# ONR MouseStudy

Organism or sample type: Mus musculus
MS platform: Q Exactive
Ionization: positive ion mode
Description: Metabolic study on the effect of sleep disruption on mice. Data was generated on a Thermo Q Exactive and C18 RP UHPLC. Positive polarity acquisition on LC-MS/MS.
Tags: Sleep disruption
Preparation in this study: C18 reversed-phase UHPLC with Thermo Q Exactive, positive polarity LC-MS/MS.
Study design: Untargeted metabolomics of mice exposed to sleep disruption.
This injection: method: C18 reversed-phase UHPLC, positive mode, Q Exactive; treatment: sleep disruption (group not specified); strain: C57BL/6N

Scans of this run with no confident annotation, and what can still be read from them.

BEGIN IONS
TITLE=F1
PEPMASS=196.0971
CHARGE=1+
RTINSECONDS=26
70.0654 81 C4H8N+ (C6H6O3 lost)
71.0494 152 C4H7O+ (C6H7NO2 lost)
80.0497 57 C5H6N+ (C5H8O3 lost)
81.0337 53 C5H5O+ (C5H9NO2 lost)
84.0445 62 C4H6NO+ (C6H8O2 lost)
84.0809 247 C5H10N+ (C5H4O3 lost)
86.0965 130
87.0441 364 C4H7O2+ (C6H7NO lost)
110.0600 592 C6H8NO+ (C4H6O2 lost)
120.0807 151 C8H10N+ (C2H4O3 lost)
125.0709 150
126.0219 999
129.1022 150
147.1128 55
178.0859 83 C10H12NO2+ (H2O lost)
179.0813 76
181.0594 90
196.0968 641 C10H14NO3+ (precursor)
END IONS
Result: Likely formula C10H13NO3 ([M+H]+, ion C10H14NO3+). Confidence 0.84.

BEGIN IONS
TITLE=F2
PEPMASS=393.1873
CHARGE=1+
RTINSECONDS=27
70.0654 73 C4H8N+
72.0810 88 C4H10N+
81.0337 89 C5H5O+
84.0444 63 C4H6NO+
84.0809 182 C5H10N+
86.0965 304 C5H12N+
96.0444 202 C5H6NO+
148.0604 62 C5H10NO4+
164.1070 602 C10H14NO+
165.1106 73
166.1227 103 C10H16NO+
179.0339 78 C9H7O4+
182.1174 92 C10H16NO2+
200.1280 368 C10H18NO3+ (C6H11NO6 lost)
226.0708 118
339.1552 999 C16H23N2O6+ (3 H2O lost)
340.1584 214
357.1655 150 C16H25N2O7+ (2 H2O lost)
END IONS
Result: Likely formula C16H28N2O9 ([M+H]+, ion C16H29N2O9+). Confidence 0.76.

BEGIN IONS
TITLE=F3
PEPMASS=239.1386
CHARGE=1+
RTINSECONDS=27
58.0656 509 C3H8N+ (C9H11NO3 lost)
84.0809 39
102.0913 999 C5H12NO+ (C7H7NO2 lost)
103.0945 58
136.0756 110 C8H10NO+ (C4H9NO2 lost)
150.0549 115 C8H8NO2+ (C4H11NO lost)
165.0546 53 C9H9O3+ (C3H10N2 lost)
182.0811 68 C9H12NO3+ (C3H7N lost)
193.0971 38
194.0811 47 C10H12NO3+ (C2H7N lost)
239.1384 114 C12H19N2O3+ (precursor)
END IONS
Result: Likely formula C12H18N2O3 ([M+H]+, ion C12H19N2O3+). This scan alone may not settle the call. Confidence 0.83.
Candidates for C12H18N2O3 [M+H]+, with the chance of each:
- 1-(1,3-benzodioxol-5-ylamino)-3-(dimethylamino)propan-2-ol, CN(C)CC(O)CNc1ccc2c(c1)OCO2 (0.15)
- none of these (0.85)

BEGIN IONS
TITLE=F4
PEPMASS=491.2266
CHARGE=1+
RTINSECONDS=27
58.0656 239 C3H8N+
72.0811 79 C4H10N+
84.0809 41 C5H10N+
86.0966 39
102.0914 999 C5H12NO+
103.0946 48
129.1022 24
137.0458 416 C5H5N4O+
150.0549 50 C8H8NO2+
159.0280 37
194.0814 39
217.1549 24
239.1390 716 C12H19N2O3+
240.1425 93
END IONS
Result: Ion formula probably C19H35N6O7S+. This spectrum alone may not be enough to confirm it. Confidence 0.55.

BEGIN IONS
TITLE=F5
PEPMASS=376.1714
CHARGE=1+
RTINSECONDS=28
70.0655 73 C4H8N+
72.0811 322 C4H10N+
84.0445 99 C4H6NO+
84.0809 150 C5H10N+
86.0965 999 C5H12N+
102.0550 76 C4H8NO2+
129.1021 151 C6H13N2O+
130.0500 70 C5H8NO3+
134.0447 136 C4H8NO4+
148.0604 197 C5H10NO4+
183.1129 85 C9H15N2O2+ (C6H11NO6 lost)
197.1284 67 C10H17N2O2+ (C5H9NO6 lost)
201.1233 114 C9H17N2O3+ (C6H9NO5 lost)
215.1393 131 C10H19N2O3+ (C5H7NO5 lost)
229.1182 180 C10H17N2O4+ (C5H9NO4 lost)
243.1334 88 C11H19N2O4+ (C4H7NO4 lost)
245.0766 100 C9H13N2O6+ (C6H13NO2 lost)
263.0872 145 C9H15N2O7+ (C6H11NO lost)
END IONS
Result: Tentatively Ile-Glu-Asp, CCC(C)C(N)C(=O)NC(CCC(=O)O)C(=O)NC(CC(=O)O)C(=O)O or a related isomer (C15H25N3O8, [M+H]+). Likely class: Polypeptides. Confidence 0.52.
Candidates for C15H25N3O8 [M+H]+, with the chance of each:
- Ile-Glu-Asp, CCC(C)C(N)C(=O)NC(CCC(=O)O)C(=O)NC(CC(=O)O)C(=O)O (0.33)
- Leu-Glu-Asp, CC(C)CC(N)C(=O)NC(CCC(=O)O)C(=O)NC(CC(=O)O)C(=O)O (0.05)
- none of these (0.62)

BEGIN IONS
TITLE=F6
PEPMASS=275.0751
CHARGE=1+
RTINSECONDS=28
70.0654 227 C4H8N+
72.0811 267 C4H10N+
84.0809 311 C5H10N+ (C5H2N3NaO4 lost)
86.0965 466
126.0549 234 C6H8NO2+ (C4H4N3NaO2 lost)
129.1022 180
138.0549 999 C7H8NO2+ (C3H4N3NaO2 lost)
143.1179 556
144.0655 245 C6H10NO3+ (C4H2N3NaO lost)
157.0496 216 C7H9O4+ (C3H3N4Na lost)
159.0278 464 C5H4N4NaO+ (C5H8O3 lost)
163.0390 423
168.0655 191 C8H10NO3+ (C2H2N3NaO lost)
173.1285 262
181.0494 228
193.0494 215
211.0598 307 C9H8N4NaO+ (CH2O2 + H2O lost)
229.0704 349 C9H10N4NaO2+ (CH2O2 lost)
END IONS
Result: Likely formula C10H12N4O4 ([M+Na]+, ion C10H12N4NaO4+). This scan alone may not settle the call. Confidence 0.86.
Candidates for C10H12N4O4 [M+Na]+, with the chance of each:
- Deoxyinosine, O=c1[nH]cnc2c1ncn2C1CC(O)C(CO)O1 (0.23)
- none of these (0.77)

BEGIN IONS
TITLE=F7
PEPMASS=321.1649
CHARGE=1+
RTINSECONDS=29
60.0561 138
70.0655 504 C4H8N+
72.0811 154 C4H10N+
84.0809 217 C5H10N+
86.0965 686 C5H12N+
138.0550 365 C7H8NO2+ (C6H17NO5 lost)
164.1071 382 C10H14NO+ (C3H11NO6 lost)
168.0656 137 C8H10NO3+ (C5H15NO4 lost)
173.1286 698 C8H17N2O2+ (C5H8O5 lost)
175.1193 226
186.0760 155 C8H12NO4+ (C5H13NO3 lost)
200.1280 242 C10H18NO3+ (C3H7NO4 lost)
201.1223 111 C9H17N2O3+ (C4H8O4 lost)
261.1231 202
267.1336 999 C13H19N2O4+ (3 H2O lost)
268.1370 167
276.1075 127 C11H18NO7+ (C2H7N lost)
285.1439 138 C13H21N2O5+ (2 H2O lost)
END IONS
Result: Likely formula C13H24N2O7 ([M+H]+, ion C13H25N2O7+). This scan alone may not settle the call. Confidence 0.73.

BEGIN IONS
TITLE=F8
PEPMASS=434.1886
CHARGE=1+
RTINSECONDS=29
70.0654 107 C4H8N+
72.0811 392 C4H10N+
84.0809 81 C5H10N+
86.0965 115 C5H12N+
107.9936 98 C2H6NS2+
112.0506 96 C4H6N3O+
117.0547 77 C5H9O3+
127.0865 126 C6H11N2O+
153.0407 432
159.0587 113 C6H11N2OS+
169.0972 352 C8H13N2O2+
201.0692 207
217.1549 112 C10H21N2O3+
259.1109 120 C11H19N2O3S+ (C6H13N3OS lost)
323.1565 103 C12H27N4O2S2+ (C5H5NO2 lost)
336.1408 620 C13H26N3O3S2+ (C4H6N2O lost)
337.1435 132
434.1886 999 C17H32N5O4S2+ (precursor)
END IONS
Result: Likely formula C17H31N5O4S2 ([M+H]+, ion C17H32N5O4S2+). This scan alone may not settle the call. Confidence 0.81.

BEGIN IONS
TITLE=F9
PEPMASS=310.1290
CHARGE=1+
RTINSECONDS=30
70.0654 999 C4H8N+
72.0810 279 C4H10N+
84.0445 440 C4H6NO+
84.0809 532 C5H10N+
86.0965 398 C5H12N+
120.0808 958 C8H10N+ (C7H10O6 lost)
132.0808 412 C9H10N+ (C6H10O6 lost)
136.0757 955 C8H10NO+ (C7H10O5 lost)
165.0547 419 C9H9O3+ (C6H11NO3 lost)
166.0861 371 C9H12NO2+ (C6H8O4 lost)
178.0721 408 C6H12NO5+ (C9H8O lost)
182.0811 711 C9H12NO3+ (C6H8O3 lost)
213.1234 768
247.1075 443
264.1229 377 C14H18NO4+ (CH2O2 lost)
292.1170 455 C15H18NO5+ (H2O lost)
293.1138 292
310.1293 460 C15H20NO6+ (precursor)
END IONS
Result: Ion formula probably C15H20NO6+. Confidence 0.78.

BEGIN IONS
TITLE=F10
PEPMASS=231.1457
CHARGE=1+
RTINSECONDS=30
56.0500 51 C3H6N+ (C6H13N3O3 lost)
72.0810 49 C4H10N+ (C5H9N3O3 lost)
84.0809 174 C5H10N+ (C4H9N3O3 lost)
86.0965 75 C5H12N+ (C4H7N3O3 lost)
101.0233 36
102.0550 105 C4H8NO2+ (C5H11N3O lost)
114.0662 999 C4H8N3O+ (C5H11NO2 lost)
115.0389 43 C5H7O3+ (C4H12N4 lost)
115.0696 44
118.0862 51 C5H12NO2+ (C4H7N3O lost)
126.0913 206 C7H12NO+ (C2H7N3O2 lost)
128.1068 39
129.1021 81 C6H13N2O+ (C3H6N2O2 lost)
142.0862 40
186.1124 86
189.1233 54 C8H17N2O3+ (CH2N2 lost)
214.1058 39
231.1460 173 C9H19N4O3+ (precursor)
END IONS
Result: Likely formula C9H18N4O3 ([M+H]+, ion C9H19N4O3+). This scan alone may not settle the call. Confidence 0.91.
Candidates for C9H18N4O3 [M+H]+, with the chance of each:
- CC(C)C(NC(=O)CN(C)C(=N)N)C(=O)O (0.30)
- CC(NC(=N)N)C(=O)NC(C(=O)O)C(C)C (in silico) (0.06)
- none of these (0.64)

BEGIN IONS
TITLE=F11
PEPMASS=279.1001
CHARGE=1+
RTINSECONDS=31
56.0500 268 C3H6N+
70.0655 248 C4H8N+
72.0811 202 C4H10N+
84.0445 471 C4H6NO+ (C6H13NO4S lost)
84.0809 491 C5H10N+ (C5H9NO5S lost)
86.0965 345 C5H12N+ (C5H7NO5S lost)
104.0528 739 C4H10NS+ (C6H9NO5 lost)
120.0807 456 C8H10N+ (C2H9NO5S lost)
133.0317 670 C5H9O2S+ (C5H10N2O3 lost)
150.0583 999 C5H12NO2S+ (C5H7NO3 lost)
214.1438 451
234.1123 343
242.1385 319
260.0775 175
260.1491 437
261.0867 259
262.1083 209
279.0976 241 C10H19N2O5S+ (precursor)
END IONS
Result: Tentatively gamma-Glutamylmethionine, CSCCC(NC(=O)CCC(N)C(=O)O)C(=O)O (C10H18N2O5S, [M+H]+). Likely class: Carboxylic acids and derivatives. Confidence 0.51.
Candidates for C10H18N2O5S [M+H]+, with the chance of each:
- gamma-Glutamylmethionine, CSCCC(NC(=O)CCC(N)C(=O)O)C(=O)O (0.51)
- Glu-Met, CSCCC(NC(=O)C(N)CCC(=O)O)C(=O)O (0.03)
- none of these (0.46)

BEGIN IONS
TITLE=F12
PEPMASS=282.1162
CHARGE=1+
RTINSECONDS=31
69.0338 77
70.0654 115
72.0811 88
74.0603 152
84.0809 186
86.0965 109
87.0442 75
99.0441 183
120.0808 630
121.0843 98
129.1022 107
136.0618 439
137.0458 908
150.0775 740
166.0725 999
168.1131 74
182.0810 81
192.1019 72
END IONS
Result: Ion formula probably C10H20NO8+. This scan alone may not settle the call.

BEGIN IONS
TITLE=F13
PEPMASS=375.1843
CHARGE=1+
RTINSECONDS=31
70.0655 156 C4H8N+
72.0811 305 C4H10N+
84.0446 167 C4H6NO+
84.0809 256 C5H10N+
86.0965 999 C5H12N+
102.0549 183 C4H8NO2+
120.0807 98 C8H10N+
129.1021 203 C6H13N2O+
130.0499 106 C5H8NO3+
134.0448 160 C4H8NO4+
148.0604 158 C5H10NO4+
155.1178 112 C8H15N2O+
183.1128 216 C9H15N2O2+ (C6H12N2O5 lost)
197.1283 113 C10H17N2O2+ (C5H10N2O5 lost)
200.1393 545 C9H18N3O2+ (C6H9NO5 lost)
201.1234 305 C9H17N2O3+ (C6H10N2O4 lost)
228.1346 106 C10H18N3O3+ (C5H9NO4 lost)
229.1181 170 C10H17N2O4+ (C5H10N2O3 lost)
END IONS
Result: Ion formula probably C15H27N4O7+. Confidence 0.52.

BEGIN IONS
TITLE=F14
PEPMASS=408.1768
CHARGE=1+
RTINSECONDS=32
70.0654 69 C4H8N+
72.0811 100 C4H10N+
84.0445 31
84.0809 196 C5H10N+
86.0966 85 C5H12N+
105.0699 89 C8H9+
114.0914 150 C6H12NO+
120.0808 999 C8H10N+
121.0841 72
126.0550 30
127.0501 127 C5H7N2O2+
129.1021 201 C6H13N2O+
136.0757 33
148.0606 33
149.0600 31
166.0863 830 C9H12NO2+
167.0902 77
289.1387 84 C12H21N2O6+ (C7H5NO lost)
END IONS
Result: Likely formula C19H25N3O7 ([M+H]+, ion C19H26N3O7+). Confidence 0.73.

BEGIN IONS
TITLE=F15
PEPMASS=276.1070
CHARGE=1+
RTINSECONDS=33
70.0654 85 C4H8N+
72.0811 95 C4H10N+
84.0445 91 C4H6NO+ (C7H12O6 lost)
84.0809 267 C5H10N+ (C6H8O7 lost)
86.0965 294 C5H12N+ (C6H6O7 lost)
98.0602 67 C5H8NO+ (C6H10O6 lost)
120.0809 62 C8H10N+ (C3H8O7 lost)
126.0549 195 C6H8NO2+ (C5H10O5 lost)
126.0912 87 C7H12NO+ (C4H6O6 lost)
129.1021 67
130.0862 93 C6H12NO2+ (C5H6O5 lost)
138.0549 999 C7H8NO2+ (C4H10O5 lost)
139.0587 80
144.0656 222 C6H10NO3+ (C5H8O4 lost)
148.1120 81
168.0654 177 C8H10NO3+ (C3H8O4 lost)
173.1285 212
186.0761 111 C8H12NO4+ (C3H6O3 lost)
END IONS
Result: Composition C11H18NO7+; not identified further. Confidence 1.00.
Candidates, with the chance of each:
- N-Acetylmuramic Acid, CC(=O)NC1C(O)OC(CO)C(O)C1OC(C)C(=O)O as [M+H-H2O]+ (0.28)
- CC(O)=NC1C2OCC(O2)C(O)C1OC(C)C(=O)O as [M+H]+ (0.25)
- C=CC(=O)N(C(C)=O)C1C(O)OC(CO)C(O)C1O as [M+H]+ (0.23)
- none of these (0.24)
